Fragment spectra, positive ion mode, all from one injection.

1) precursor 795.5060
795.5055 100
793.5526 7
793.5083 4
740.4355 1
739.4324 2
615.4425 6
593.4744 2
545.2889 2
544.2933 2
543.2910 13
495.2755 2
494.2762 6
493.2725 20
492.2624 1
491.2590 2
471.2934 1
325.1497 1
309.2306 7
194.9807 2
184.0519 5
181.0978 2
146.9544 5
Neutral losses: C6H12O6 to 615.4425. Observed at 271 s.

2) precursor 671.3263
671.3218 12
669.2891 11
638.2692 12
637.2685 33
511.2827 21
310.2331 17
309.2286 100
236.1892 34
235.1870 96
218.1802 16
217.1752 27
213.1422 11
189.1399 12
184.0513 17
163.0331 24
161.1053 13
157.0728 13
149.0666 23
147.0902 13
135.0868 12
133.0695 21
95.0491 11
By mass alone: 95.0491 C6H7O+. Observed at 185 s.

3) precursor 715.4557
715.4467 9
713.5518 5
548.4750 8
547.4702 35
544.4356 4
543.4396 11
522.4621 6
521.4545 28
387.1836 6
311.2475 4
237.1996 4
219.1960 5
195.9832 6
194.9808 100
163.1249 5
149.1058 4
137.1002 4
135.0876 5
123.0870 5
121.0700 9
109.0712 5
Tentative composition C36H69NaO10P+. Observed at 501 s.
Peaks: 715.4467 = precursor | 521.4545 = C31H62NaO4+ | 219.1960 = C12H27O3+

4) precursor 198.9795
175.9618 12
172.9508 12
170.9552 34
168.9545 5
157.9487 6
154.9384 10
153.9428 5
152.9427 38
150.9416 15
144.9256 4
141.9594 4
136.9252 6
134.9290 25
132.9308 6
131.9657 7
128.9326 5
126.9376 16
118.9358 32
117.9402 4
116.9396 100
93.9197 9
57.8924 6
Likely inorganic or metal-containing ion. Estimated probability 0.80. Observed at 539 s.

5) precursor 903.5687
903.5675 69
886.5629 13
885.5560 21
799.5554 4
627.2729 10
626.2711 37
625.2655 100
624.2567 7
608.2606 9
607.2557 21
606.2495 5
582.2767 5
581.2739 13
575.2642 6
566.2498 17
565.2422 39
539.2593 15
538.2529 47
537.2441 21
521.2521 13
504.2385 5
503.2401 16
[M+H]+ of C55H74N4O7; a weak lead is C=Cc1c(C)c2cc3nc(c4c5nc(cc6[nH]c(cc1[nH]2)c(C)c6CC)C(C)=C5C(=O)OC4(O)C(=O)OC)C(CCC(=O)OCC=C(C)CCCC(C)CCCC(C)CCCC(C)C)C3C or something close to it. This scan alone may not settle the call. Estimated probability 0.55. Observed at 309 s.
Peaks: 903.5675 = precursor | 886.5629 = C55H74N4O6+• | 625.2655 = C35H37N4O7+ | 607.2557 = C35H35N4O6+ | 606.2495 = C37H36NO7+ | 581.2739 = C34H37N4O5+ | 575.2642 = C35H35N4O4+ | 539.2593 = C38H35O3+ | 504.2385 = C30H34NO6+ | 503.2401 = C29H33N3O5+•
Chance of each structure for C55H74N4O7 [M+H]+: C=Cc1c(C)c2cc3nc(c4c5nc(cc6[nH]c(cc1[nH]2)c(C)c6CC)C(C)=C5C(=O)OC4(O)C(=O)OC)C(CCC(=O)OCC=C(C)CCCC(C)CCCC(C)CCCC(C)C)C3C (0.55) | not listed (0.45)

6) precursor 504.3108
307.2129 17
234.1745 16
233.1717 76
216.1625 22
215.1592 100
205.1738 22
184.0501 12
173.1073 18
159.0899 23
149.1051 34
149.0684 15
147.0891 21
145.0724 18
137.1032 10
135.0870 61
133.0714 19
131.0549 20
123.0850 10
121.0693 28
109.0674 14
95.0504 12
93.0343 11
By mass alone: 173.1073 C11H13N2+. Observed at 190 s.

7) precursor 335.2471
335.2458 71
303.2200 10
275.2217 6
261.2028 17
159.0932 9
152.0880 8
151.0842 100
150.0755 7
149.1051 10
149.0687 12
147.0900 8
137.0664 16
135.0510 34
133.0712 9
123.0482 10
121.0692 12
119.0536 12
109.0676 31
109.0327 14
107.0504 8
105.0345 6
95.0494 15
Neutral losses: CH4O to 303.2200. By mass alone: 95.0494 C6H7O+. Observed at 225 s.

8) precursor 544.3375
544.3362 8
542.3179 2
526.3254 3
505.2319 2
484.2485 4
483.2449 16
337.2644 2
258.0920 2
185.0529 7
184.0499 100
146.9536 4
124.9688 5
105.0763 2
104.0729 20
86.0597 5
Candidate ion formulas, none certain: C26H52NNaO7P+, score 0.51. The first would be C26H52NO7P as [M+Na]+. Observed at 199 s.

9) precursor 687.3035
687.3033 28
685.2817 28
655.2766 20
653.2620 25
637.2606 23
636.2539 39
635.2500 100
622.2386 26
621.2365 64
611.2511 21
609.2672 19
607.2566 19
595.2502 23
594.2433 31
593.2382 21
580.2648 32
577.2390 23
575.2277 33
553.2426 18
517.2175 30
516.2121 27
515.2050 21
Tentative composition C37H43N4O9+. This spectrum alone may not be enough to confirm it. Estimated probability 0.53. Observed at 225 s.
Peaks: 687.3033 = precursor | 655.2766 = C36H39N4O8+ | 653.2620 = C36H37N4O8+ | 635.2500 = C36H35N4O7+ | 611.2511 = C34H35N4O7+ | 609.2672 = C32H39N3O9+• | 594.2433 = C31H36N3O9+ | 593.2382 = C34H33N4O6+ | 580.2648 = C31H38N3O8+ | 517.2175 = C26H33N2O9+ | 516.2121 = C29H30N3O6+

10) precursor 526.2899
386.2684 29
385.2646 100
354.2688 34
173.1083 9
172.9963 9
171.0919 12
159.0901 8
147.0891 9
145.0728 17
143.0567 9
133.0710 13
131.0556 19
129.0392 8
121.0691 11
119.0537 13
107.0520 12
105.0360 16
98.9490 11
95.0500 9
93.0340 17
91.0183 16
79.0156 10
By mass alone: 171.0919 C11H11N2+, 93.0340 C6H5O+. Observed at 198 s.

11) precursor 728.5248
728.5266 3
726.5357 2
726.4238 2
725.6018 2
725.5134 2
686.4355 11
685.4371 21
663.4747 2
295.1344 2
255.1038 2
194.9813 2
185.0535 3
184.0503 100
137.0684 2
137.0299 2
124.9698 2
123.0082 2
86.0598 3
Tentative composition C40H75NO8P+. Another ion of the same compound would help confirm this. Estimated probability 0.69. Observed at 334 s.

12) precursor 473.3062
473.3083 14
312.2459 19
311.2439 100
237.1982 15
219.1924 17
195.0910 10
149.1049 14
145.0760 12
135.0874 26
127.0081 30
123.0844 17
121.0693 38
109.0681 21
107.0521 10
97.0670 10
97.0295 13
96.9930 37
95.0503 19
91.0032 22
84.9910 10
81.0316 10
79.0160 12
By mass alone: 145.0760 C9H9N2+. Observed at 204 s.

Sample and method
Sample origin: Pseudo-nitzschia multistriata
Acquired on: impact HD
Material: cells (endometabolome)
Dataset: Pseudo-nitzschia multistriata
